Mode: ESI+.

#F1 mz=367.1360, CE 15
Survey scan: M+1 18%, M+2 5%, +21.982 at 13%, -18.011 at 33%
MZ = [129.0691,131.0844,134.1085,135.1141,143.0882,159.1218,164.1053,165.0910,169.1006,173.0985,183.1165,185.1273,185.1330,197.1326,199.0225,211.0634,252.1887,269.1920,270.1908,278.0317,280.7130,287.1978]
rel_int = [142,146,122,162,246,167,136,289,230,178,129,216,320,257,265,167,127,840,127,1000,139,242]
No annotation. Retention 394 s.

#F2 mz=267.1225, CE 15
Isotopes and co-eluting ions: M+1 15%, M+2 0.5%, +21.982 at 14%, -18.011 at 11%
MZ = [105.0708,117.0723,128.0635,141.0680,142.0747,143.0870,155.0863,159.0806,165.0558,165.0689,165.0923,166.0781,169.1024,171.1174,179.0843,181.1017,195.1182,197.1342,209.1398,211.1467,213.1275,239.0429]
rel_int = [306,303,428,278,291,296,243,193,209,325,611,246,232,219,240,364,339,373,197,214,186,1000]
Ion formula probably C14H19O5+. Retention 394 s.

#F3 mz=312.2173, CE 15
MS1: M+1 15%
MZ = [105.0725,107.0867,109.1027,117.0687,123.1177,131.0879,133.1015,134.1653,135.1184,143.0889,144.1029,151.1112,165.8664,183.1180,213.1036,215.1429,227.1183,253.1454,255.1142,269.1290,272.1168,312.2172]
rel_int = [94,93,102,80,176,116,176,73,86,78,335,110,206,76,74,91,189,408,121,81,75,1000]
Ion formula probably C17H30NO4+. Retention 405 s.

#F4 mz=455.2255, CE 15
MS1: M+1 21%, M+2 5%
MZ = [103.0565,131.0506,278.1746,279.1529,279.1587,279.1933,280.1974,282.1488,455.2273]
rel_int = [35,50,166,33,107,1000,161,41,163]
annotation = ["","C9H7O+","","","","C15H28NaO3+","","","C21H36NaO9+ (precursor)"]
Ion C21H36NaO9+, likely [M+Na]+ of C21H36O9; structure open. This scan alone may not settle the call. Estimated probability 0.72. Retention 367 s.

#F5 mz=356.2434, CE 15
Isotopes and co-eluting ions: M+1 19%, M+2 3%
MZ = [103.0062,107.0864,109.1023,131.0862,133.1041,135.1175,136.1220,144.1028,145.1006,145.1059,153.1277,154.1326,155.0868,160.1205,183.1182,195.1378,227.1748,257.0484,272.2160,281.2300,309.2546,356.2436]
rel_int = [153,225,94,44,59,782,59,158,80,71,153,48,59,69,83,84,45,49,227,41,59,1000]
annotation = ["","C8H11+","C8H13+","C10H11+","","C10H15+","","C7H14NO2+","C11H13+","","C10H17O+","","C12H11+","","C14H15+","C12H19O2+","","","","","","C19H34NO5+ (precursor)"]
Ion formula probably C19H34NO5+. This scan alone may not settle the call. Estimated probability 0.87. Retention 402 s.

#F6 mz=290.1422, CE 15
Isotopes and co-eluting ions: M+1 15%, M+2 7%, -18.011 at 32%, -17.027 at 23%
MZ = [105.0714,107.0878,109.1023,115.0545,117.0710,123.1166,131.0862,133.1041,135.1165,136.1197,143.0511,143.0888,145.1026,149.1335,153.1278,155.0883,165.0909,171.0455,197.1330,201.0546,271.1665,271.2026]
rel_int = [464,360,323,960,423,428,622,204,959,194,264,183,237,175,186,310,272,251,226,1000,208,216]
Low-mass fragments fit 149.1335 C11H17+, 131.0862 C10H11+, 117.0710 C9H9+, 115.0545 C9H7+, 109.1023 C8H13+. Retention 389 s.

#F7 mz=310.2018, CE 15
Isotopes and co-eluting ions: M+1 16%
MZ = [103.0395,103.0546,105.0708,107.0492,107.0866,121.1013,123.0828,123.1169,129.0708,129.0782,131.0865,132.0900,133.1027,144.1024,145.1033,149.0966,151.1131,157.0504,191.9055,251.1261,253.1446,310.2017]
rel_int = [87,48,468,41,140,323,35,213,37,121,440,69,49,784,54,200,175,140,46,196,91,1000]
annotation = ["C4H7O3+","C8H7+","C8H9+","C7H7O+","C8H11+","C9H13+","","C9H15+","C10H9+","","C10H11+","","C10H13+","C7H14NO2+","","C10H13O+","C10H15O+","C7H9O4+","","C14H19O4+","C14H21O4+","C17H28NO4+ (precursor)"]
Tentatively the lipid CAR 10:3 (C17H27NO4, [M+H]+). Estimated probability 0.55. Retention 376 s.

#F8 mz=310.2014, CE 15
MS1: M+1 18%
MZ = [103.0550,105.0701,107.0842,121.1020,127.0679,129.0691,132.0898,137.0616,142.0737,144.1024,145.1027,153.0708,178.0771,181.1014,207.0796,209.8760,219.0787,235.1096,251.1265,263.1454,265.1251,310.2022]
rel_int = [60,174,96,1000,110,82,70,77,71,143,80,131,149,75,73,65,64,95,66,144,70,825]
annotation = ["C8H7+","C8H9+","","C9H13+","","C10H9+","","","","C7H14NO2+","C11H13+","C12H9+","","C14H13+","","","","","C14H19O4+","","","C17H28NO4+ (precursor)"]
Ion formula probably C17H28NO4+. Estimated probability 0.78. Retention 355 s.

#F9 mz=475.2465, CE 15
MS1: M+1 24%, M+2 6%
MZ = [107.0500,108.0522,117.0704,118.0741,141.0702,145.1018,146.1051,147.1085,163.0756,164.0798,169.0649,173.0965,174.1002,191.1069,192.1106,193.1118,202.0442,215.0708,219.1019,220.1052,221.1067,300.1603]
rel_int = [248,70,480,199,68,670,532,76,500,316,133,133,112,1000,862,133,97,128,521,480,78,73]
annotation = ["C7H7O+","","C9H9+","","C11H9+","C11H13+","","","C10H11O2+","","","C12H13O+","","C12H15O2+","","","","","C13H15O3+","","",""]
Ion C22H39N2O7S+, likely [M+H]+ of C22H38N2O7S; structure open. This scan alone may not settle the call. Estimated probability 0.76. Retention 382 s.
Structure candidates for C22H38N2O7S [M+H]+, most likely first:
CCCCCC=CC(CC(=O)OC(CC(=O)[O-])C[N+](C)(C)C)SCC(NC(C)=O)C(=O)O (in silico), p=12%
something else, p=88%

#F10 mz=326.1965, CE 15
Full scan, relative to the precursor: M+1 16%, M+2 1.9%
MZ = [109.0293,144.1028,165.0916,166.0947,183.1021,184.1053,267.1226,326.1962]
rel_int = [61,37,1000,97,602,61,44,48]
annotation = ["C6H5O2+","","C10H13O2+","","C10H15O3+","","C14H19O5+","C17H28NO5+ (precursor)"]
Ion formula probably C17H28NO5+. Estimated probability 0.88. Retention 392 s.

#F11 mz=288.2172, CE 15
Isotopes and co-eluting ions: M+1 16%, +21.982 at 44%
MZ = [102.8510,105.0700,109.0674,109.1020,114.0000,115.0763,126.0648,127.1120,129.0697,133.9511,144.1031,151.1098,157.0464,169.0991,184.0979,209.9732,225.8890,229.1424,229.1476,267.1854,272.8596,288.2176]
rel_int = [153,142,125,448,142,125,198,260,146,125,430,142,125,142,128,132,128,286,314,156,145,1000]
Ion formula probably C15H30NO4+. Some main peaks are unassigned, so the spectrum may be mixed. Retention 364 s.

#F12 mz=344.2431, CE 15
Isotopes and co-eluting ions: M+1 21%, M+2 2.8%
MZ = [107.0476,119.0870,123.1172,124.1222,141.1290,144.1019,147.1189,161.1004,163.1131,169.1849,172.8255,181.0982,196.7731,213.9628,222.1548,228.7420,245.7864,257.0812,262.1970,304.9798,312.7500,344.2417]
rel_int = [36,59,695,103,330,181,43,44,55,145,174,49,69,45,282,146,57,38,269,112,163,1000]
Low-mass fragments fit 123.1172 C9H15+. Retention 396 s.

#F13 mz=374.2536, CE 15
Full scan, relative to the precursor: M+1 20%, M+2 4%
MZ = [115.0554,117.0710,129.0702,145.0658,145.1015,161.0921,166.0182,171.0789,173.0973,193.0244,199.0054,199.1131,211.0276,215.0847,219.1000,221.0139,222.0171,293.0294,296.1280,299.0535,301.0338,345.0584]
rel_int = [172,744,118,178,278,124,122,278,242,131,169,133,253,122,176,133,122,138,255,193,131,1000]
Ion formula probably C19H36NO6+. This ion alone may not settle the call. Some main peaks are unassigned, so the spectrum may be mixed. Retention 382 s.

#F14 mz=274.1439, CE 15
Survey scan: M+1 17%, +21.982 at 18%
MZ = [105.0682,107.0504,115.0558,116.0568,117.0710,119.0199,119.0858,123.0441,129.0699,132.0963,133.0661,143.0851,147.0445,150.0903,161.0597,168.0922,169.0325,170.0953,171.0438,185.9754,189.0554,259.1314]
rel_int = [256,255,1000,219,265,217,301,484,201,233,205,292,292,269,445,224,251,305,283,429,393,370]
Ion formula probably C16H20NO3+. Retention 386 s.

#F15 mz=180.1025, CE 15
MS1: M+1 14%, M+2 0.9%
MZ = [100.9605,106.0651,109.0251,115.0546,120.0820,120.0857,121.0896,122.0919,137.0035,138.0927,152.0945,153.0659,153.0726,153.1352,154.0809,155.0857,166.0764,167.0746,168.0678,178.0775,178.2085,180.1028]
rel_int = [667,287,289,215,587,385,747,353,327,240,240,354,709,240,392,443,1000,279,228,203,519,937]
Ion formula probably C10H14NO2+. Some main peaks are unassigned, so the spectrum may be mixed. Retention 365 s.

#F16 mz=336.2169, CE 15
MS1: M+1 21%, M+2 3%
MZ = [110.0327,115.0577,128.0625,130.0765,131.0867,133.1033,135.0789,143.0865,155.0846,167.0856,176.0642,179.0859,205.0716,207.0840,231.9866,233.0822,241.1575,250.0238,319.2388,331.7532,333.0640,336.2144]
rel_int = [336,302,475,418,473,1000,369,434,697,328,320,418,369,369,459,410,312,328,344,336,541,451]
Ion formula C19H30NO4+; adduct and structure open. This scan alone may not settle the call. Some main peaks are unassigned, so the spectrum may be mixed. Retention 397 s.

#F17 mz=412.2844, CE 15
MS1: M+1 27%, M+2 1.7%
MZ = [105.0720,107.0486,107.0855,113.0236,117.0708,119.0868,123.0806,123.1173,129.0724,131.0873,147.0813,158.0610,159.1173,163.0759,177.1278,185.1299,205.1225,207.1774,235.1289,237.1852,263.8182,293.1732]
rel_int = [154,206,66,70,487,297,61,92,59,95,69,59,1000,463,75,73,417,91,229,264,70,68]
annotation = ["","C7H7O+","C8H11+","C5H5O3+","C9H9+","C9H11+","C8H11O+","C9H15+","","","C10H11O+","C10H8NO+","C12H15+","C10H11O2+","C12H17O+","","C13H17O2+","","","C15H25O2+","",""]
Ion formula probably C26H38NO3+. Estimated probability 0.58. Retention 357 s.

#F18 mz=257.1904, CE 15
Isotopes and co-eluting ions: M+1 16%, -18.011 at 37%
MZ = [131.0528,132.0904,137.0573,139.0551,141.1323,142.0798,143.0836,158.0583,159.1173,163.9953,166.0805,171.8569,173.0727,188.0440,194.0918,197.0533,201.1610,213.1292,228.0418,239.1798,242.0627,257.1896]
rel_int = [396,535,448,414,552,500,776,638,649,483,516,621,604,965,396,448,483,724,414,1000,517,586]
Ion formula probably C18H25O+. Some main peaks are unassigned, so the spectrum may be mixed. Retention 362 s.

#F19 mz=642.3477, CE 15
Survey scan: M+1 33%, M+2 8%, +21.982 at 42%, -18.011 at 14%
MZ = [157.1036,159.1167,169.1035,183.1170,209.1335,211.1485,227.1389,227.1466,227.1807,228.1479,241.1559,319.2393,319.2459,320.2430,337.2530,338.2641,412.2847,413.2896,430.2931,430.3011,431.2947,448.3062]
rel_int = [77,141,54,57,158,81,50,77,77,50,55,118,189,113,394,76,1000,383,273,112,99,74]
annotation = ["","C12H15+","","C14H15+","C16H17+","C16H19+","","","C17H23+","","","","C17H35O5+","C16H34NO5+","C24H33O+","","C26H38NO3+","","","","","C26H42NO5+"]
[M+H]+ of C32H51NO12; a weak lead is CC(CCC(=O)NCC(=O)O)C1CCC2C3C(O)CC4CC(OC5OC(C(=O)O)C(O)C(O)C5O)CCC4(C)C3CC(O)C12C or something close to it. Class: Steroids and steroid derivatives. Estimated probability 0.52. Retention 356 s.
Structure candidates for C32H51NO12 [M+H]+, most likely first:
CC(CCC(=O)NCC(=O)O)C1CCC2C3C(O)CC4CC(OC5OC(C(=O)O)C(O)C(O)C5O)CCC4(C)C3CC(O)C12C, p=38%
CC(CCC(=O)NCC(=O)O)C1CCC2C3C(O)CC4CC(O)CCC4(C)C3CC(OC3OC(C(=O)O)C(O)C(O)C3O)C12C (in silico), p=4%
CC(CCC(=O)NCC(=O)O)C1CCC2C3CCC4CC(OC5OC(C(=O)O)C(O)C(O)C5O)CC(O)C4(C)C3CC(O)C12C, p=4%
something else, p=54%

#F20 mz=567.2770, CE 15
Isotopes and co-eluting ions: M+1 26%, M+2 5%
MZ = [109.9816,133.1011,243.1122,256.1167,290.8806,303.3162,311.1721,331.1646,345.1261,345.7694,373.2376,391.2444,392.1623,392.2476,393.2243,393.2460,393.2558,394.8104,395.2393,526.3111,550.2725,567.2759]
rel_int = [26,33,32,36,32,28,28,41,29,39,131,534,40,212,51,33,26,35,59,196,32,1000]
Losses from the precursor: C6H8O6 to 391.2444. Low-mass fragments fit 133.1011 C10H13+. Retention 368 s.

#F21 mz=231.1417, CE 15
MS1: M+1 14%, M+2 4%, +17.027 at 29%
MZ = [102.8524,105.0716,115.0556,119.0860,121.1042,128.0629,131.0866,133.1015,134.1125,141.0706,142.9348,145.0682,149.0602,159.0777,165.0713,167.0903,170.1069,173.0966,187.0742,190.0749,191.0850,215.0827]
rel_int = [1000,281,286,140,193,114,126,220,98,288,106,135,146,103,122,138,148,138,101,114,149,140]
Unknown. Retention 403 s.

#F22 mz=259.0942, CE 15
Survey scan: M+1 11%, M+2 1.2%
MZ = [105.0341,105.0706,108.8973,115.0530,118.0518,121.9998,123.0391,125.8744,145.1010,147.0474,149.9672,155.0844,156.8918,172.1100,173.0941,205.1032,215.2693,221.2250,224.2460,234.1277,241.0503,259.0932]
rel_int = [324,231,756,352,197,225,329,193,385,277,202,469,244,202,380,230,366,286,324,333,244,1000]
Ion formula C13H16NaO4+; adduct and structure open. This ion alone may not settle the call. Some main peaks are unassigned, so the spectrum may be mixed. Retention 384 s.

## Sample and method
Mass spectrometer: Waters SYNAPT G2-S
